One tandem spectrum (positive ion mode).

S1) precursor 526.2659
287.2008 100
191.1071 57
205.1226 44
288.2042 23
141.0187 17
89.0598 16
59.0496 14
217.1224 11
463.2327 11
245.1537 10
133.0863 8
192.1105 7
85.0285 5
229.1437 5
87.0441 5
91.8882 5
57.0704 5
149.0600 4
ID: Tentative composition C26H40NO10+. Confidence 0.67. It comes off at 4.8 min.
Fragment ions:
- 463.2327 C25H35O8+
- 287.2008 C19H27O2+
- 245.1537 C16H21O2+
- 229.1437 C12H21O4+
- 217.1224 C14H17O2+
- 205.1226 C13H17O2+
- 191.1071 C12H15O2+
- 149.0600 C9H9O2+
- 141.0187 C6H5O4+
- 133.0863 C6H13O3+
- 89.0598 C4H9O2+
- 87.0441 C4H7O2+
- 85.0285 C4H5O2+
- 59.0496 C3H7O+
- 57.0704 C4H9+

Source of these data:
Organism or sample type: Homo sapiens
Instrument: Q Exactive
Study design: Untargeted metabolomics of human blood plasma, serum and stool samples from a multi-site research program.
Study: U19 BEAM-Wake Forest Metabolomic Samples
